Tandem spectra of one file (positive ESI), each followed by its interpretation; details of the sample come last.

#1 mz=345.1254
strong (>30%): 178.030 [C9H8NOS+] 264.099
medium (5-30%): 83.086 [C6H11+] 84.079 [C5H10N+] 86.096 [C5H12N+] 128.110 150.034 173.104 179.033 187.141 [C9H19N2O2+] 205.085 207.092 229.131 249.119 280.073 329.190
weak (<5%): 70.065 [C4H8N+] 311.172
ID: Tentative composition C16H22N2NaO3S+. Another ion of the same compound would help confirm this. Retention 2.8 min.

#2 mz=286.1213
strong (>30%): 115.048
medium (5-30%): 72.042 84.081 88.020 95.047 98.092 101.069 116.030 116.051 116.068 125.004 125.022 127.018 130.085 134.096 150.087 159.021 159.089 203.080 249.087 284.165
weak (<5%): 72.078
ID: Fragments with one fitting formula: 116.068 C5H10NO2+, 101.069 C4H9N2O+, 84.081 C5H10N+, 72.042 C3H6NO+. Ranked ion formulas (unconfirmed): C12H20N3O3S+ (score 0.29, explains 82%). Retention 0.7 min.

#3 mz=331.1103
strong (>30%): 150.035 [C8H8NS+] 178.030 [C9H8NOS+]
medium (5-30%): 107.048 [C7H7O+] 109.009 [C6H5S+] 178.083 [C10H12NO2+] 179.034 195.057 [C9H11N2OS+] 206.079 [C11H12NO3+]
weak (<5%): 106.063 119.071 124.020 151.037 152.033 152.051 162.077 177.076 180.028
ID: Likely NCCN1C(=O)C(O)C(c2ccc(O)cc2)Sc2ccccc21 (C17H18N2O3S, [M+H]+). Likely class: Benzothiazepines. Retention 3.2 min.
Chance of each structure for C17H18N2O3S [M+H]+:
NCCN1C(=O)C(O)C(c2ccc(O)cc2)Sc2ccccc21 73%
other 27%

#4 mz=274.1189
strong (>30%): 200.046 [C9H11ClNO2+]
medium (5-30%): 107.047 [C7H7O+] 118.064 [C8H8N+] 120.077 137.014 [C8H6Cl+] 145.041 [C7H10ClO+] 146.058 [C9H8NO+] 164.981 165.007 198.146 [C11H20NO2+] 202.044 216.156
ID: Tentative composition C13H21ClNO3+. Retention 2.4 min.
Chance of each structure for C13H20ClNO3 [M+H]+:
CC(C)(C)NCC(O)c1cc(Cl)c(O)c(CO)c1 9%
CC(C)(C)NCC(O)c1ccc(O)c(CO)c1Cl 3%
other 88%

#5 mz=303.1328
strong (>30%): 131.026 195.089 [C13H11N2+]
medium (5-30%): 104.015 130.082 162.999 174.997 196.095 207.093 285.120 [C16H17N2O3+] 303.132 [precursor]
weak (<5%): 140.106 [C8H14NO+] 224.088 [C11H14NO4+]
ID: [M+H]+ of C16H18N2O4; best candidate, uncertain: Aspergillspin B, OCC(O)C(O)CC(O)c1nccc2c1[nH]c1ccccc12. Likely class: Harmala alkaloids. Retention 2.4 min.
Chance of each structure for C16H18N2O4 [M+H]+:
Aspergillspin B, OCC(O)C(O)CC(O)c1nccc2c1[nH]c1ccccc12 57%
other 43%

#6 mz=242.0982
strong (>30%): 84.042 84.079 [C5H10N+] 94.065 [C6H8N+] 96.079 100.074 [C5H10NO+] 124.074 141.101 205.133
medium (5-30%): 108.078 110.073 150.052 168.100 176.108 179.114 240.102
ID: Composition C9H17NNaO5+; not identified further. Another ion of the same compound would help confirm this. Retention 0.5 min.

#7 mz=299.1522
strong (>30%): 125.003 160.051 [C5H10N3OS+]
medium (5-30%): 81.033 [C5H5O+] 84.042 84.079 [C5H10N+] 85.038 [C3H5N2O+] 90.034 [C6H4N+] 107.058 [C6H7N2+] 109.073 [C6H9N2+] 110.063 110.095 [C7H12N+] 116.069 [C5H10NO2+] 117.044 [C7H5N2+] 121.065 126.007 126.053 [C6H8NO2+] 134.058 [C8H8NO+] 136.069 138.054 [C7H8NO2+] 138.087 139.999 141.062 144.062 150.052 [C8H8NO2+] 152.054 153.037 [C8H9OS+] 163.083 170.062 [C8H12NOS+] 180.972 193.132 [C11H17N2O+] 199.103 200.091 209.127 256.120
weak (<5%): 85.074 [C4H9N2+] 123.059
ID: Ion C13H23N4O2S+, likely [M+H]+ of C13H22N4O2S; structure open. Likely class: Organonitrogen compounds. A better scan would help confirm this. Retention 0.3 min.

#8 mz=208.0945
strong (>30%): 120.079 [C8H10N+ phenylalanine immonium]
medium (5-30%): 91.048 103.053 [C8H7+] 121.082 162.099 206.131
weak (<5%): 84.958
ID: Likely N-acetylphenylalanine, CC(=O)NC(Cc1ccccc1)C(=O)O (C11H13NO3, [M+H]+). Likely class: Carboxylic acids and derivatives. Retention 2.9 min.
Chance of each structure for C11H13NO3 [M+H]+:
N-acetylphenylalanine, CC(=O)NC(Cc1ccccc1)C(=O)O 89%
other 11%

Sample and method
Species: Homo sapiens
Mass spectrometer: maXis
Preparation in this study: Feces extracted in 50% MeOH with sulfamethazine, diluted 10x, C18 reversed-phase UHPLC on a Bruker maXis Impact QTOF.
Sample: clinical group: HIV infection with opioid and methamphetamine addiction; extract: 50% methanol; treatment: no buffer; method: C18 RP-UHPLC, Bruker maXis Impact; material: feces
Title: SEED - HNRC MIBI HIV fecal samples 04042019
Accession: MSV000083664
